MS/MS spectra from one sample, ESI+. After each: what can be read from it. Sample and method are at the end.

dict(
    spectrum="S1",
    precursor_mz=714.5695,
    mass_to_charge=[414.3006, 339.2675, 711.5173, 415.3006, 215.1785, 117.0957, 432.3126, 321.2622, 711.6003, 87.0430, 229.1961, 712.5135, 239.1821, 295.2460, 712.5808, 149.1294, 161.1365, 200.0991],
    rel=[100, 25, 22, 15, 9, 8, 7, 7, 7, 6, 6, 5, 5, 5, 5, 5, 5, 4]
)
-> Best ion formula, uncertain: C41H80NO6S+. RT = 9.6 min.
Annotated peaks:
  m/z 87.0430 C4H7O2+
  m/z 215.1785 C16H23+
  m/z 239.1821 C15H27S+
  m/z 321.2622 C17H37O5+
  m/z 339.2675 C24H35O+
  m/z 414.3006 C23H44NO3S+
  m/z 432.3126 C23H46NO4S+

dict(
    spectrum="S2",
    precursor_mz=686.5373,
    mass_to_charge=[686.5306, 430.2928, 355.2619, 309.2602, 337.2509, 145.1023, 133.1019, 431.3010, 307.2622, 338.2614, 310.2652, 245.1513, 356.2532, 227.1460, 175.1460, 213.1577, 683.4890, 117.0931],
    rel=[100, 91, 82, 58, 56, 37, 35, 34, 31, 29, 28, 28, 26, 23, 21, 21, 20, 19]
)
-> Composition C42H72NO6+; not identified further. A better scan would help confirm this. RT = 9.3 min

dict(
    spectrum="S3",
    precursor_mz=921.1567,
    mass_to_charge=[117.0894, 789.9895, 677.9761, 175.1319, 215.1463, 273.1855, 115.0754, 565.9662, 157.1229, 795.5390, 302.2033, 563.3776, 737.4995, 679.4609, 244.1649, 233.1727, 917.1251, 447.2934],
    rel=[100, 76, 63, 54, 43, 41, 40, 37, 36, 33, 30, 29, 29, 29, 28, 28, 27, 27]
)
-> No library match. Formula: undetermined. By mass alone: 115.0754 C6H11O2+. RT = 9.6 min

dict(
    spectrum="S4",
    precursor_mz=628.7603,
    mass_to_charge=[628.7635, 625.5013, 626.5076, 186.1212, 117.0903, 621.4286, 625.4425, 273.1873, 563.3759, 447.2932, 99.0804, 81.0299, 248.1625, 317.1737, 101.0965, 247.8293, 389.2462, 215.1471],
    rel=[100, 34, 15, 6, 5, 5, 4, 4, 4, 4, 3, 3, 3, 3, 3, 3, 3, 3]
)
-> Likely inorganic or metal-containing ion. A better scan would help confirm this. RT = 9.6 min

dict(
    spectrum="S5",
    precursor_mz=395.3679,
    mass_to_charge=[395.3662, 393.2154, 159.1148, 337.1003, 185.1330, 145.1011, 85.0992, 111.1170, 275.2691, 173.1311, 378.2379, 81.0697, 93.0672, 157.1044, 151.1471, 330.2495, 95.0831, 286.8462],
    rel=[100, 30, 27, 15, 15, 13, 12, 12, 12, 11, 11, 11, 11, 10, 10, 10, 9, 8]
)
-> Best ion formula, uncertain: C29H47+. A better scan would help confirm this. RT = 9.3 min

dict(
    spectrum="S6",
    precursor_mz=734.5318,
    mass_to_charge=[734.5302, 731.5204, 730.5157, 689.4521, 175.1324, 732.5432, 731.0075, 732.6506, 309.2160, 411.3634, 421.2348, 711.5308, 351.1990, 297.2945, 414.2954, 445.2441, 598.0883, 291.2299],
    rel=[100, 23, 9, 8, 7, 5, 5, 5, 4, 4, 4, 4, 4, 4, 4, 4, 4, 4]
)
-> Best ion formula, uncertain: C44H73NNaO6+. Another ion of the same compound would help confirm this. RT = 9.3 min

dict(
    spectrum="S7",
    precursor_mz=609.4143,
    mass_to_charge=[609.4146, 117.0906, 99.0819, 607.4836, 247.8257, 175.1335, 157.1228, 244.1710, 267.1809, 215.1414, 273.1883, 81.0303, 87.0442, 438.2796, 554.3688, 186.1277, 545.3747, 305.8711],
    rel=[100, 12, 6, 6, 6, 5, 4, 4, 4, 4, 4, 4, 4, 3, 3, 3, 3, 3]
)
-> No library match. Formula: undetermined. By mass alone: 117.0906 C6H13O2+, 87.0442 C4H7O2+. RT = 9.3 min

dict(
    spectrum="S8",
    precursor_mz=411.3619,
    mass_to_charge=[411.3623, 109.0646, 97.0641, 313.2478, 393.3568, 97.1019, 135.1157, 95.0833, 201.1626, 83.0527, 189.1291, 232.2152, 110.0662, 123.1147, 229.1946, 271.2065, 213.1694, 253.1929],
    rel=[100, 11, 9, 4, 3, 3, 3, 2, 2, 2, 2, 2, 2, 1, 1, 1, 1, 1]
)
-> Likely formula C29H46O ([M+H]+, ion C29H47O+). RT = 9.4 min

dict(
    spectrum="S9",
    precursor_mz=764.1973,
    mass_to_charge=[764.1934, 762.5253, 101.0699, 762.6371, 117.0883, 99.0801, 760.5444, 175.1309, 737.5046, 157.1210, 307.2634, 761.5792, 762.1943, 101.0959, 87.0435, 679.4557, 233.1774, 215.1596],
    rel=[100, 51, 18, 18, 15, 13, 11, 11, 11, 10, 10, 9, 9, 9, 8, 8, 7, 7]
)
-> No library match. Formula: undetermined. By mass alone: 101.0959 C6H13O+, 101.0699 C4H9N2O+, 99.0801 C6H11O+, 87.0435 C4H7O2+. RT = 9.2 min

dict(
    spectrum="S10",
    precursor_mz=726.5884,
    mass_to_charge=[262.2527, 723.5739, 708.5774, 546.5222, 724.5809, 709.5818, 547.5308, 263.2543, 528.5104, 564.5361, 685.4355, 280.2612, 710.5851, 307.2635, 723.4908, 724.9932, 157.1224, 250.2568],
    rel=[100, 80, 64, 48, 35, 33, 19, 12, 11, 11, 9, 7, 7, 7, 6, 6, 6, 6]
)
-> Tentatively the lipid HexCer 36:2;O2 (C42H79NO8, [M+H]+). RT = 9.3 min.
Annotated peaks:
  m/z 157.1224 C9H17O2+
  m/z 262.2527 C18H32N+
  m/z 280.2612 C18H34NO+
  m/z 528.5104 C36H66NO+
  m/z 546.5222 C36H68NO2+
  m/z 709.5818 C42H79NO7+•

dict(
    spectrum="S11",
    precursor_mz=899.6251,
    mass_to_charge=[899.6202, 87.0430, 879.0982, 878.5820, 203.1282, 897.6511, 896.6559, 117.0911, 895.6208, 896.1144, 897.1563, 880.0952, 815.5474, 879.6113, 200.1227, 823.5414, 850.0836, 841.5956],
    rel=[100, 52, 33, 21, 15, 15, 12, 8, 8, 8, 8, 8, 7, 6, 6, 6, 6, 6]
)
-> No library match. Formula: undetermined. By mass alone: 117.0911 C6H13O2+. RT = 9.5 min

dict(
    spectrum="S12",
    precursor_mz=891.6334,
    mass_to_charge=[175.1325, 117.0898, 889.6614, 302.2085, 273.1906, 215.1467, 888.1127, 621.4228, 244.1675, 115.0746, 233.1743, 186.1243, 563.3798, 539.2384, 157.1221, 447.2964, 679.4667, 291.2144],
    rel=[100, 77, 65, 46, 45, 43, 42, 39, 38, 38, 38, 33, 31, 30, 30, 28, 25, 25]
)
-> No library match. Formula: undetermined. By mass alone: 157.1221 C9H17O2+, 115.0746 C6H11O2+. RT = 9.3 min

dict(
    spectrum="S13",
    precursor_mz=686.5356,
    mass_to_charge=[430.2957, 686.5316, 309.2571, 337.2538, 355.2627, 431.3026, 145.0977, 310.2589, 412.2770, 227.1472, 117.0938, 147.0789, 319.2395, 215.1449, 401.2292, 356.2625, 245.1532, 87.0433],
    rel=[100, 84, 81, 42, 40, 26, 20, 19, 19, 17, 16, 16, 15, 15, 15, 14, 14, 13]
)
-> Best ion formula, uncertain: C42H72NO6+. RT = 9.2 min

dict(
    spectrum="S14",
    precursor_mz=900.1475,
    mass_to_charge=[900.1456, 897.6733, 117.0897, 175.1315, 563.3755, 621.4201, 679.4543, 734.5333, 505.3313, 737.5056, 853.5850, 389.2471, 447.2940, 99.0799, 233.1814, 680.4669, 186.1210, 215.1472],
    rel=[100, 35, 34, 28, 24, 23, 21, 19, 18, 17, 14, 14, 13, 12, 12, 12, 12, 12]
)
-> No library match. Formula: undetermined. By mass alone: 99.0799 C6H11O+. RT = 9.3 min

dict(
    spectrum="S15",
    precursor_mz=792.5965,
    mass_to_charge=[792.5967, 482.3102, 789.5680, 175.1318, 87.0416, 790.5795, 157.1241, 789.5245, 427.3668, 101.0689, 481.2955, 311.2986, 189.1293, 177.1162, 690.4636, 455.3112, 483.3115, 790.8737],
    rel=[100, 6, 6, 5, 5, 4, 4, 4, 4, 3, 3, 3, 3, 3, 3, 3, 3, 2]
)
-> Composition C44H83NNaO9+; not identified further. Another ion of the same compound would help confirm this. RT = 9.6 min

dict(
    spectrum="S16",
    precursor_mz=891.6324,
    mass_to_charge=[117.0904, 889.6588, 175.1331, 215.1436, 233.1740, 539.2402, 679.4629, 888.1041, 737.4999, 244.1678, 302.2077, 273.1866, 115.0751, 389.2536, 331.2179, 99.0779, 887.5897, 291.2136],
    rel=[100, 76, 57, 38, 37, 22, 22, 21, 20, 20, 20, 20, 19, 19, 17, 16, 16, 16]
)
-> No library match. Formula: undetermined. By mass alone: 117.0904 C6H13O2+, 115.0751 C6H11O2+. RT = 9.3 min

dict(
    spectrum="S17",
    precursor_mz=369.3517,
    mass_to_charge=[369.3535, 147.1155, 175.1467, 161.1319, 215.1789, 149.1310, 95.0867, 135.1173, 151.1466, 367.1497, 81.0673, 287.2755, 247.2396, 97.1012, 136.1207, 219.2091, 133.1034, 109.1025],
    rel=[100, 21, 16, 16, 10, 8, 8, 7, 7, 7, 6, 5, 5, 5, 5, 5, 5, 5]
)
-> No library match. Formula: undetermined. By mass alone: 161.1319 C12H17+, 97.1012 C7H13+. RT = 9.6 min

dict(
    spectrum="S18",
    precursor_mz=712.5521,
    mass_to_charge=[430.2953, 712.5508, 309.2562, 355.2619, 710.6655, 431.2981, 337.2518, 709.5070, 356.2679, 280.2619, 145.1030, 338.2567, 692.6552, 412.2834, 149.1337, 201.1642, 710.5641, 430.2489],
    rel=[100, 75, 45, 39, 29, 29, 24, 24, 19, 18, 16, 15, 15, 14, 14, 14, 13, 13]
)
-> Best ion formula, uncertain: C44H74NO6+. RT = 9.3 min

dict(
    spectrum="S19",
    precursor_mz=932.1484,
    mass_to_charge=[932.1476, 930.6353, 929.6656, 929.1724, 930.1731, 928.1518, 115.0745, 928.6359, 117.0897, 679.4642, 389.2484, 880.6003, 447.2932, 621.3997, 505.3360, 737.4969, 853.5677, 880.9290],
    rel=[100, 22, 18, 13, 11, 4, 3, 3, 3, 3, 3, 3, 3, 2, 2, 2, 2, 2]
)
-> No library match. Formula: undetermined. By mass alone: 115.0745 C6H11O2+. RT = 9.5 min

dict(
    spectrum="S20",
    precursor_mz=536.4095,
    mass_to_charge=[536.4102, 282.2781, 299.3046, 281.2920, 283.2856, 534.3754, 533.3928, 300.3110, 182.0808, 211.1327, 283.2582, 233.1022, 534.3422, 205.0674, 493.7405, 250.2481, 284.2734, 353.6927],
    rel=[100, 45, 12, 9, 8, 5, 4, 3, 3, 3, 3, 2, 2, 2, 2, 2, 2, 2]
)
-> Best ion formula, uncertain: C35H54NO3+. RT = 9.2 min.
Annotated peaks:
  m/z 182.0808 C9H12NO3+
  m/z 211.1327 C12H19O3+
  m/z 282.2781 C18H36NO+
  m/z 536.4102 C35H54NO3+ precursor

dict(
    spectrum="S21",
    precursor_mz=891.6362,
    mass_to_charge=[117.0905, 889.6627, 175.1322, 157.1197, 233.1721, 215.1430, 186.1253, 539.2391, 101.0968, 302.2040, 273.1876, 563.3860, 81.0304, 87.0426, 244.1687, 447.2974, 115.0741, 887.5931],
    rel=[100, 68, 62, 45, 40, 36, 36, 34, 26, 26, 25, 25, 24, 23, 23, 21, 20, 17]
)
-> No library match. Formula: undetermined. By mass alone: 117.0905 C6H13O2+. RT = 9.3 min

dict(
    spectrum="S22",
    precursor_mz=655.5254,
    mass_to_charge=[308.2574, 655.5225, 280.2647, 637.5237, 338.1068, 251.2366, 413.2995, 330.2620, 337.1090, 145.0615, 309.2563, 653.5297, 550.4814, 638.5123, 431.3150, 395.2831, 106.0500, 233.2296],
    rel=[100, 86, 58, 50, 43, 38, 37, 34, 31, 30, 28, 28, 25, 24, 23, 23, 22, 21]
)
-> Likely formula C37H70N2O7 ([M+H]+, ion C37H71N2O7+). RT = 9.4 min

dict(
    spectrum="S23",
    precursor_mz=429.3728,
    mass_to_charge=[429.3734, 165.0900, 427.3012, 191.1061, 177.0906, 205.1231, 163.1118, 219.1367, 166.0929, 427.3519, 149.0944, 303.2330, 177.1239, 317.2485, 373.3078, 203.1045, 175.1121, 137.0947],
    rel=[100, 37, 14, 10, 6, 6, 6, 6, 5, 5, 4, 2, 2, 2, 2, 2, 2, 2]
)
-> Composition C29H49O2+; not identified further. A better scan would help confirm this. RT = 9.2 min.
Annotated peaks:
  m/z 137.0947 C9H13O+
  m/z 163.1118 C11H15O+
  m/z 165.0900 C10H13O2+
  m/z 177.0906 C11H13O2+
  m/z 191.1061 C12H15O2+
  m/z 219.1367 C14H19O2+
  m/z 373.3078 C25H41O2+ loss of C4H8
  m/z 429.3734 C29H49O2+ precursor

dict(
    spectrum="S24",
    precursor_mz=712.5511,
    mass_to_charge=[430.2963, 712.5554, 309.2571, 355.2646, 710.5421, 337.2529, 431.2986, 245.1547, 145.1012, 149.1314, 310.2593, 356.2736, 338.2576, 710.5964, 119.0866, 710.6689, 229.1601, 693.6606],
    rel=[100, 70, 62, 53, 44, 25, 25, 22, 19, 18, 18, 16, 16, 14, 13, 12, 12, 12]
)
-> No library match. Formula: undetermined. By mass alone: 149.1314 C11H17+, 145.1012 C11H13+. RT = 9.3 min

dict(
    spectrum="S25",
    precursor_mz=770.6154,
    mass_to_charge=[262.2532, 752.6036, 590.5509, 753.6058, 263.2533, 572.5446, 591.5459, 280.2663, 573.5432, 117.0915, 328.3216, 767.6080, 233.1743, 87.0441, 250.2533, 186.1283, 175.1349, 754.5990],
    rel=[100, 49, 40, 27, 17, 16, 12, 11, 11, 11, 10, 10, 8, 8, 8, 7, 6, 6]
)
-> Best ion formula, uncertain: C44H84NO9+. A better scan would help confirm this. RT = 9.6 min

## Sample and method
Organism or sample type: Homo sapiens
Mass spectrometer: maXis
Material: feces
Data set: Danone fermentation study
Accession: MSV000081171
